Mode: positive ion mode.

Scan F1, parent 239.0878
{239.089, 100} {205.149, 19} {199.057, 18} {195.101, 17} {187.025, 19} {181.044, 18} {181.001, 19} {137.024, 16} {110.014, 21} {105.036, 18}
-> Ion formula probably C10H16NaO5+. Another ion of the same compound would help confirm this. RT = 0.8 min

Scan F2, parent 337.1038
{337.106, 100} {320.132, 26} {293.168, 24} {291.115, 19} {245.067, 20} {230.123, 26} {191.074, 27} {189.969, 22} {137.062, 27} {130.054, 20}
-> Ion formula probably C18H18NaO5+. Another ion of the same compound would help confirm this. Much of the strong signal is not assigned to this ion. RT = 0.9 min

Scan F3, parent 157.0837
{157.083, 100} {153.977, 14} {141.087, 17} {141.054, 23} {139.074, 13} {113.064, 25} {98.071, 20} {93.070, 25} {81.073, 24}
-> Ion formula probably C6H14NaO3+. This scan alone may not settle the call. RT = 0.9 min

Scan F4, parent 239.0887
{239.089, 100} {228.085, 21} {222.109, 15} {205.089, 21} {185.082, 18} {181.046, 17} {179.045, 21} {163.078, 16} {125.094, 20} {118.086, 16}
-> Ion formula probably C10H16NaO5+. Another ion of the same compound would help confirm this. RT = 0.9 min

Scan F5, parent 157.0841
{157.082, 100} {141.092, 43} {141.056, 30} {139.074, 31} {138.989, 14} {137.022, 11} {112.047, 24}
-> Ion formula probably C6H14NaO3+. This scan alone may not settle the call. RT = 0.9 min

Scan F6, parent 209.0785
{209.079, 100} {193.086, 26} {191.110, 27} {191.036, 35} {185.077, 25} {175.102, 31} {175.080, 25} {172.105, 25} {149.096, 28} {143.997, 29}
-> Ion formula probably C9H14NaO4+. Another ion of the same compound would help confirm this. Much of the strong signal is not assigned to this ion. RT = 1.1 min

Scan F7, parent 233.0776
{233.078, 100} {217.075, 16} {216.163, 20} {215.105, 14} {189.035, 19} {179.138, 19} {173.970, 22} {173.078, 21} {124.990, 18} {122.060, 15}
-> Ion formula probably C11H14NaO4+. Another ion of the same compound would help confirm this. RT = 1.1 min

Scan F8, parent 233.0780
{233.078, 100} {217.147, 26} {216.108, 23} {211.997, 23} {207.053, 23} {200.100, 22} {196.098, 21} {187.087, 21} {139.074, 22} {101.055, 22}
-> Ion formula probably C11H14NaO4+. This scan alone may not settle the call. Much of the strong signal is not assigned to this ion. RT = 1.2 min

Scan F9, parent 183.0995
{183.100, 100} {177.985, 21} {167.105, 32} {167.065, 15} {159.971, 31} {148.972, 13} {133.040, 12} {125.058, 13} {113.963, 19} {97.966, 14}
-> Ion formula probably C10H15O3+. This scan alone may not settle the call. Much of the strong signal is not assigned to this ion. RT = 1.3 min

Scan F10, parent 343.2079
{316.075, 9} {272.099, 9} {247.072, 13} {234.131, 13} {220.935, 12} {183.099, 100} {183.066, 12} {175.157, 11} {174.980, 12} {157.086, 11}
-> The ion is C16H32NaO6+. This scan alone may not settle the call. RT = 1.3 min.
Peaks:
  183.099: C8H16NaO3+
  157.086: C8H13O3+

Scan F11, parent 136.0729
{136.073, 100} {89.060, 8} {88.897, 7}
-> Ion formula probably C3H10N3O3+. This scan alone may not settle the call. RT = 1.4 min.
Candidates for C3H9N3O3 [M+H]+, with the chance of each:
  1,3,5-triazinane-1,3,5-triol, ON1CN(O)CN(O)C1 (0.29)
  1,3,5-trioxido-1,3,5-triazinane-1,3,5-triium, [O-][NH+]1C[NH+]([O-])C[NH+]([O-])C1 (0.03)
  none of these (0.68)

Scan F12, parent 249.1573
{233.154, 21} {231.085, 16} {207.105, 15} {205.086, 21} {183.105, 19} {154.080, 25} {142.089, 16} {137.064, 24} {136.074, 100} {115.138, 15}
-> The ion is C12H22N2NaO2+. This scan alone may not settle the call. Much of the strong signal is not assigned to this ion. RT = 1.4 min

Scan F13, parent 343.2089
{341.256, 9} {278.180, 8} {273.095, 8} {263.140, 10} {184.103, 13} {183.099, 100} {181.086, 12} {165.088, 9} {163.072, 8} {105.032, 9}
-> Ion formula probably C16H32NaO6+. RT = 1.4 min.
Peaks:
  183.099: C8H16NaO3+
  181.086: C10H13O3+
  165.088: C8H14NaO2+

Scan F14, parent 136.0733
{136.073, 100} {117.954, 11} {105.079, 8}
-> Ion formula probably C6H11NNaO+. This scan alone may not settle the call. RT = 1.4 min

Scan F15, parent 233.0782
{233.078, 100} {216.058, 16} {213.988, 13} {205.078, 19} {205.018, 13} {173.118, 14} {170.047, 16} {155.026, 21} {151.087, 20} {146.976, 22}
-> Ion formula probably C11H14NaO4+. This scan alone may not settle the call. Much of the strong signal is not assigned to this ion. RT = 1.4 min

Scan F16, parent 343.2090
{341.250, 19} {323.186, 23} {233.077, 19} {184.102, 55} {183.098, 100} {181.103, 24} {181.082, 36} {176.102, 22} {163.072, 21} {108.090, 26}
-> The ion is C16H32NaO6+. This scan alone may not settle the call. RT = 1.5 min

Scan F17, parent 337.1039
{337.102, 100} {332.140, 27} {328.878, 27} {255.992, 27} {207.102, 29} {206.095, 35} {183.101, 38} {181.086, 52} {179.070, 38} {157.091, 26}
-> Ion formula probably C18H18NaO5+. Another ion of the same compound would help confirm this. RT = 1.6 min

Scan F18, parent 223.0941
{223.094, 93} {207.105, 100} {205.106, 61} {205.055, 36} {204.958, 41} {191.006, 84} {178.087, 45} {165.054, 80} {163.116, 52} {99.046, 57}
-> Ion formula probably C10H16NaO4+. The call may need more than this one scan. Much of the strong signal is not assigned to this ion. RT = 1.6 min

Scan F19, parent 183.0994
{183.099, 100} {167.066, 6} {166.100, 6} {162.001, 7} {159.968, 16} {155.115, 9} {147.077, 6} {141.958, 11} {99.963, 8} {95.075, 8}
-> Neutral losses: 2 H2O to 147.077. RT = 1.6 min

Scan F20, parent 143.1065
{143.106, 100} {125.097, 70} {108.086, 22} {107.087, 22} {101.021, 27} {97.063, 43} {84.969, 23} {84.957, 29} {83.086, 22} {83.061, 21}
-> Ion C8H15O2+, likely [M+H]+ of C8H14O2; structure open. RT = 1.6 min

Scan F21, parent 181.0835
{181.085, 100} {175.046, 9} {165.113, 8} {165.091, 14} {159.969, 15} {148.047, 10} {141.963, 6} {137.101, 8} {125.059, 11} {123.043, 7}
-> Likely inorganic or metal-containing ion. This scan alone may not settle the call. RT = 1.7 min

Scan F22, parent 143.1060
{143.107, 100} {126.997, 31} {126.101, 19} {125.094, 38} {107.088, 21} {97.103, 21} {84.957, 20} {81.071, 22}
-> Ion C8H15O2+, likely [M+H]+ of C8H14O2; structure open. RT = 1.7 min

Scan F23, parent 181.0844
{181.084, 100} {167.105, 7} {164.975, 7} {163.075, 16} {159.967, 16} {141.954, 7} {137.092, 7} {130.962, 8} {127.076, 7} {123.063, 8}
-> The ion is C8H14NaO3+. Another ion of the same compound would help confirm this. RT = 1.7 min

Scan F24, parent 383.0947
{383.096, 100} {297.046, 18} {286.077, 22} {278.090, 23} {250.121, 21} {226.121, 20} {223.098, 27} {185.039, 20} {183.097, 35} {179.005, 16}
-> Candidate ion formulas, none certain: C18H18ClF2N2O3+ 0.21. RT = 1.7 min

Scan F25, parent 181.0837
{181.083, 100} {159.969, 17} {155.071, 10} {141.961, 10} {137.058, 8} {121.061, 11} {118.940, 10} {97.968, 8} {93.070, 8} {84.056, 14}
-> Ion formula probably C8H14NaO3+. Another ion of the same compound would help confirm this. RT = 1.7 min

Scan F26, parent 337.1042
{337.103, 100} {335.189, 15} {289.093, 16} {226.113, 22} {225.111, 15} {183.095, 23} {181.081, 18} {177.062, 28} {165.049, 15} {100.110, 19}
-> Ion formula probably C18H18NaO5+. Another ion of the same compound would help confirm this. RT = 1.8 min

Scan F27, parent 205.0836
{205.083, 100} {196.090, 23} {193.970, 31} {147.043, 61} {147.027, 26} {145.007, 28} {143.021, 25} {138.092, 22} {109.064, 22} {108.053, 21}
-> The ion is C10H14NaO3+. Another ion of the same compound would help confirm this. RT = 1.9 min

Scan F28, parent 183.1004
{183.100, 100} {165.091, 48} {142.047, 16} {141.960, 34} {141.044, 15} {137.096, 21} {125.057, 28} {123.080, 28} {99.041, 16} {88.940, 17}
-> Ion formula probably C10H15O3+. Much of the strong signal is not assigned to this ion. RT = 1.9 min

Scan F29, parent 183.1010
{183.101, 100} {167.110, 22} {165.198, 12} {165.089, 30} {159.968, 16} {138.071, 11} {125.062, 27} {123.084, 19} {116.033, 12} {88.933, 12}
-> Ion formula probably C10H15O3+. RT = 1.9 min

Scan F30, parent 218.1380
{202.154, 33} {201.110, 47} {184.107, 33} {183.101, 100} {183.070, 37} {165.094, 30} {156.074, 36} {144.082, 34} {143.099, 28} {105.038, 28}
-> Ion formula probably C10H20NO4+. Much of the strong signal is not assigned to this ion. RT = 1.9 min

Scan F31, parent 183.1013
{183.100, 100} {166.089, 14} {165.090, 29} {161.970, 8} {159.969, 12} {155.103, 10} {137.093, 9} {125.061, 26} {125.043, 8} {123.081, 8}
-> The ion is C10H15O3+. RT = 1.9 min

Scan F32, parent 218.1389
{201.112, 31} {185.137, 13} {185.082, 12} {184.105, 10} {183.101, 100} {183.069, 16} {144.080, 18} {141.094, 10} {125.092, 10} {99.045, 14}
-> The ion is C10H20NO4+. This scan alone may not settle the call. RT = 1.9 min.
Peaks:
  201.112: C10H17O4+
  183.101: C10H15O3+
  99.045: C5H7O2+

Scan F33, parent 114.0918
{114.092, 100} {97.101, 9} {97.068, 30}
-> Ion formula probably C6H12NO+. This scan alone may not settle the call. RT = 1.9 min

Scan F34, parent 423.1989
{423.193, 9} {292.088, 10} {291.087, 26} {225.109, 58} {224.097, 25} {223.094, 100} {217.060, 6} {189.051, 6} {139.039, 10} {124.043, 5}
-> Ion formula probably C20H32NaO8+. RT = 1.9 min.
Peaks:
  291.087: C13H16NaO6+
  225.109: C10H18NaO4+
  223.094: C10H16NaO4+
  189.051: C9H10NaO3+

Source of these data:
MS platform: maXis
Study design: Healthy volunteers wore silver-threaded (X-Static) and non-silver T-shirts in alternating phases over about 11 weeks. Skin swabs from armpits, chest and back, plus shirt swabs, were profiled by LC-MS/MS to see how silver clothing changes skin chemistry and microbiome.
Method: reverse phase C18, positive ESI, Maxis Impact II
Run type: blank
Data set: Lululemon clothes study
